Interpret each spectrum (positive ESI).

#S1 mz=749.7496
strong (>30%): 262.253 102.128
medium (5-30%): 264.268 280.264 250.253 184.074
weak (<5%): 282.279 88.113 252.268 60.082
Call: Fragment formulas: 282.279 C18H36NO+, 280.264 C18H34NO+, 264.268 C18H34N+, 262.253 C18H32N+, 250.253 C17H32N+, 102.128 C6H16N+. Tentatively the lipid Cer 48:2;O2 (C48H93NO3, [M+NH4]+). Confidence 0.58. Eluted at 25.4 min. CE 30.

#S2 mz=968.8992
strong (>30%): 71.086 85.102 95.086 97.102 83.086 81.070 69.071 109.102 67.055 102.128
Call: Fragment formulas: 97.102 C7H13+, 95.086 C7H11+, 85.102 C6H13+, 83.086 C6H11+, 81.070 C6H9+, 71.086 C5H11+. Tentative composition C63H118NO5+. Confidence 0.78. Eluted at 29.2 min. CE 30.

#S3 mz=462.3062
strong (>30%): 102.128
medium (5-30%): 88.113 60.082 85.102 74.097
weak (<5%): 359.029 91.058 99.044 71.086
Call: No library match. Formula candidates: C23H44NO8+ (91% of fragment height). Low-mass fragments fit 102.128 C6H16N+, 88.113 C5H14N+, 60.082 C3H10N+. Eluted at 25.4 min. CE 30.

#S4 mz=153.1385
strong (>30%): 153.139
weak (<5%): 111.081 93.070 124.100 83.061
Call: Peaks explained: 93.070 C7H9+, 83.061 C4H7N2+. Tentative composition C9H17N2+. Confidence 0.59. Eluted at 24.5 min. CE 30.

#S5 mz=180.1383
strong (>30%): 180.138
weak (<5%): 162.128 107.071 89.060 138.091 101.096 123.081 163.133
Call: Peaks explained: 162.128 C11H16N+, 138.091 C8H12NO+, 123.081 C8H11O+, 101.096 C6H13O+. Tentative composition C11H18NO+. Confidence 0.85. Eluted at 30.6 min. CE 30.

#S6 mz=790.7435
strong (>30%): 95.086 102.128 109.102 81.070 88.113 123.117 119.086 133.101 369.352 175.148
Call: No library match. No formula scored well. Low-mass fragments fit 109.102 C8H13+, 102.128 C6H16N+, 95.086 C7H11+. Eluted at 29.9 min. CE 30.

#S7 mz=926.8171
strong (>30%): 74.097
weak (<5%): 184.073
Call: Tentative composition C57H109NNaO6+. Another ion of the same compound would help confirm this. Confidence 0.83. Eluted at 27.6 min. CE 30.

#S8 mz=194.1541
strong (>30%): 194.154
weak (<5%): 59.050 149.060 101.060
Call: The ion is C12H20NO+. This scan alone may not settle the call. Eluted at 29.9 min. CE 30.

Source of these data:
Organism: Homo sapiens
Mass spectrometer: Thermo Q Exactive Orbitrap
Study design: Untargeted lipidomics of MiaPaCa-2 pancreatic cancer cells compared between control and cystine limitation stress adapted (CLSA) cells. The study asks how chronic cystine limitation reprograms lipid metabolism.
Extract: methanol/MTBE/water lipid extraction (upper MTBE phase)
Material: pancreatic cancer cells
Strain: MiaPaCa-2
This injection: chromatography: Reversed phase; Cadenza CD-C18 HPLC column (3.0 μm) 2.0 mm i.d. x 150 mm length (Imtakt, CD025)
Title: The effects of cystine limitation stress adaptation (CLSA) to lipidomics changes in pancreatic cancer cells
